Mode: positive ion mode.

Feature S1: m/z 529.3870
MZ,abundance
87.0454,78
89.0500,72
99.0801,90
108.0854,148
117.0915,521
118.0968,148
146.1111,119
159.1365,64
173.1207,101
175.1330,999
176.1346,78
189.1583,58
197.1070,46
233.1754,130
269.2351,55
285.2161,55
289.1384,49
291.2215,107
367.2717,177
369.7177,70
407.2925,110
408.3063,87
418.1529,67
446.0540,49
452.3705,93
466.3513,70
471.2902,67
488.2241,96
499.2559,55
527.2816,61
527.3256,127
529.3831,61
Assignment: Best ion formula, uncertain: C33H53O5+. A better scan would help confirm this. Retention time: 8.6 min.

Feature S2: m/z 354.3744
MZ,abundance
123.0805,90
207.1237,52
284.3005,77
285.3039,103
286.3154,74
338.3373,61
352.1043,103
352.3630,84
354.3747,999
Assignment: Best ion formula, uncertain: C23H48NO+. A better scan would help confirm this. Retention time: 8.7 min.

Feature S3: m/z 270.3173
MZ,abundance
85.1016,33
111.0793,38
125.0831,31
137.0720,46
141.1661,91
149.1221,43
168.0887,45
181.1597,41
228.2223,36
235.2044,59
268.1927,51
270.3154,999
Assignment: Best ion formula, uncertain: C18H40N+. A better scan would help confirm this. Retention time: 8.7 min.

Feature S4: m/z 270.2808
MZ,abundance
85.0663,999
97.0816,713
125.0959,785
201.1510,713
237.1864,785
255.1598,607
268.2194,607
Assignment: Best ion formula, uncertain: C17H36NO+. A better scan would help confirm this. Retention time: 8.7 min.

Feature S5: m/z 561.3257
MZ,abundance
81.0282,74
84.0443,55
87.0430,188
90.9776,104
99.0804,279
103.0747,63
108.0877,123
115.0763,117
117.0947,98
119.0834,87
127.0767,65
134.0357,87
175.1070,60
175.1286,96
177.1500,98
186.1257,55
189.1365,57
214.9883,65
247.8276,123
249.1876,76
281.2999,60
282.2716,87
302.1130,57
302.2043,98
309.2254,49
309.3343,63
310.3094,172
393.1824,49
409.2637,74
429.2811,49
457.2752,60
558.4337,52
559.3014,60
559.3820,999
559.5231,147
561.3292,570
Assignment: Fragments with one fitting formula: 87.0430 C4H7O2+, 84.0443 C4H6NO+. Retention time: 8.8 min.

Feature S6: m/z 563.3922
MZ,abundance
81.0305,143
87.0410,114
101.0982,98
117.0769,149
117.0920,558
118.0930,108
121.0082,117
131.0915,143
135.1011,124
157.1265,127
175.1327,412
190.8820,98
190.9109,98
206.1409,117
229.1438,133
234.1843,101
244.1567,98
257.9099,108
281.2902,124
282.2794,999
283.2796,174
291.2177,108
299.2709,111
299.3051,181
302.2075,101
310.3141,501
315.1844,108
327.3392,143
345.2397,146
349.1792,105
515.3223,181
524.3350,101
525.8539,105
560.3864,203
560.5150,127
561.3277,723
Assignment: Best ion formula, uncertain: C33H55O7+. A better scan would help confirm this. Some main peaks are unassigned, so the spectrum may be mixed. Retention time: 8.8 min.

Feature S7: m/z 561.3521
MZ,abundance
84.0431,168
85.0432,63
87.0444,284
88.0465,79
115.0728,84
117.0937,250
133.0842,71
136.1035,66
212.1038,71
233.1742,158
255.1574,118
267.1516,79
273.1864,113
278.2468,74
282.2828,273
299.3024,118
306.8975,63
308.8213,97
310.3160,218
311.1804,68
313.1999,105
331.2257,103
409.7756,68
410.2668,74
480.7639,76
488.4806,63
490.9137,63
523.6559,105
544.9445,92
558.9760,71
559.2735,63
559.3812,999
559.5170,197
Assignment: Best ion formula, uncertain: C34H50NaO5+. This ion alone may not settle the call. Some main peaks are unassigned, so the spectrum may be mixed. Retention time: 8.8 min.

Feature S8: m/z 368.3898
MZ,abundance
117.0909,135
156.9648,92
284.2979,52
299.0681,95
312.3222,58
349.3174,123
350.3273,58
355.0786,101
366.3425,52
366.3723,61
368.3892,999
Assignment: Composition C24H50NO+; not identified further. A better scan would help confirm this. Retention time: 8.8 min.

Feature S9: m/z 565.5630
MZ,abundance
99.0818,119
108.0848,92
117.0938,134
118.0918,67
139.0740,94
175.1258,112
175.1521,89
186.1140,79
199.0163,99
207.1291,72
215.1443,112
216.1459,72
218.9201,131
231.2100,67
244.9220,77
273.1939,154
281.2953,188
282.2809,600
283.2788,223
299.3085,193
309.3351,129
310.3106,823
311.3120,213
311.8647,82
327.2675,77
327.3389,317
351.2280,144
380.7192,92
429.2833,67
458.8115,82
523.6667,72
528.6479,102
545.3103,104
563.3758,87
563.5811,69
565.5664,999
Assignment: Composition C36H73N2O2+; not identified further. A better scan would help confirm this. Retention time: 8.9 min.

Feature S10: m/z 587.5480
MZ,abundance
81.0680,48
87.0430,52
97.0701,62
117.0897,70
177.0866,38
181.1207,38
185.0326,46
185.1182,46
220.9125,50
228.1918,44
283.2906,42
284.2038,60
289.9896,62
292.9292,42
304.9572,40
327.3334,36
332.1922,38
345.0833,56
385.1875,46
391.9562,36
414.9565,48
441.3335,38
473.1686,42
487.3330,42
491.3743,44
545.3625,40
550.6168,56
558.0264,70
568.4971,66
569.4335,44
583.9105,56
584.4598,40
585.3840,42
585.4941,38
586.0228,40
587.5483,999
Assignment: Best ion formula, uncertain: C36H72N2NaO2+. This ion alone may not settle the call. Retention time: 8.9 min.

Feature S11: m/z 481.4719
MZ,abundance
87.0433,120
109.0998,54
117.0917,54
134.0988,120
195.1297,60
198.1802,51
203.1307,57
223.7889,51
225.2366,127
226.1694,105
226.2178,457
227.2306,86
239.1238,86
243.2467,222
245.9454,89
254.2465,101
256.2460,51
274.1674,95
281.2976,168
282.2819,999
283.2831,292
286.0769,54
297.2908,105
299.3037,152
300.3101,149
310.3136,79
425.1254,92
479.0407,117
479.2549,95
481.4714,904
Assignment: Fragments with one fitting formula: 117.0917 C6H13O2+, 87.0433 C4H7O2+. Retention time: 9.1 min.

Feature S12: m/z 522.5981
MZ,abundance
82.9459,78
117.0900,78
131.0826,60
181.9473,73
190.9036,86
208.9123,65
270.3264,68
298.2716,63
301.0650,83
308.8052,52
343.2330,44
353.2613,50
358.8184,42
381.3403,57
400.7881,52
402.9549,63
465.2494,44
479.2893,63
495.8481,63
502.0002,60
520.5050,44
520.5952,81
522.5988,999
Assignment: Best ion formula, uncertain: C36H76N+. A better scan would help confirm this. Retention time: 9.1 min.

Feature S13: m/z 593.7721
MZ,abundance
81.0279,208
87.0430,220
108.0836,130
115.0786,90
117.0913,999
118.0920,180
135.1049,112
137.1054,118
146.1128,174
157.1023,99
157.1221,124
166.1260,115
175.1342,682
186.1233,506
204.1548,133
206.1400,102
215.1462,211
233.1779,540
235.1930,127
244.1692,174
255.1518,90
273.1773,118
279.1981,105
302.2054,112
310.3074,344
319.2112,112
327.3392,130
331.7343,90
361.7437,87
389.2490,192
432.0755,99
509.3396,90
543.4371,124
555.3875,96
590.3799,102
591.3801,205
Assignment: Fragments with one fitting formula: 117.0913 C6H13O2+, 87.0430 C4H7O2+. Retention time: 9.2 min.

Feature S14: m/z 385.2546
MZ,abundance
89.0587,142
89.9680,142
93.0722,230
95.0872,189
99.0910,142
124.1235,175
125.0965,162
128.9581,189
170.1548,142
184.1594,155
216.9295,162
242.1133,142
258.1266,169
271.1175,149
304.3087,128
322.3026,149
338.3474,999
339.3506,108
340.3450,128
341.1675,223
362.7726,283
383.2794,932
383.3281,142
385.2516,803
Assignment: Fragments with one fitting formula: 125.0965 C8H13O+, 99.0910 C5H11N2+, 89.0587 C4H9O2+. Retention time: 9.2 min.

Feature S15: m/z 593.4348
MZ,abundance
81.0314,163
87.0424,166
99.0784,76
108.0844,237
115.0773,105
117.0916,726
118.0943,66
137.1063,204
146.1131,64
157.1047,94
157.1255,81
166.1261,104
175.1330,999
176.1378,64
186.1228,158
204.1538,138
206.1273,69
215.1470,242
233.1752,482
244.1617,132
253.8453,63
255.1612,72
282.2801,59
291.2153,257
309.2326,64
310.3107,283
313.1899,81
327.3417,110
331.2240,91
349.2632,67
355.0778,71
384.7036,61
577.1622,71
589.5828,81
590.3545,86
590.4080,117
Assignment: Tentatively the lipid HexCer 24:1;O3 (C30H57NO9, [M+NH4]+). A better scan would help confirm this. Retention time: 9.2 min.

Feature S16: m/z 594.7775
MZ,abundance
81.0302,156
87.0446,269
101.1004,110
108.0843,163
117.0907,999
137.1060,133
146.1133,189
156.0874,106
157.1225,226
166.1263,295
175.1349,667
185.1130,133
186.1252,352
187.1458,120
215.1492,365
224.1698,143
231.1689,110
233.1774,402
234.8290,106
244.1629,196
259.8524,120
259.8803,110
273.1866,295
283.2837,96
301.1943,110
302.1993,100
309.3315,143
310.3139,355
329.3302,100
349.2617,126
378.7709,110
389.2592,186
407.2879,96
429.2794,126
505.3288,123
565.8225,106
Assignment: Fragments with one fitting formula: 157.1225 C9H17O2+, 87.0446 C4H7O2+. Retention time: 9.3 min.

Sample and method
Sample origin: Homo sapiens
Acquired on: maXis
Study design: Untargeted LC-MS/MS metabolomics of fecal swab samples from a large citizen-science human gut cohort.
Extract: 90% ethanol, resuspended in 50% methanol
Material: feces
Project: AmericanGut3K dataset
Accession: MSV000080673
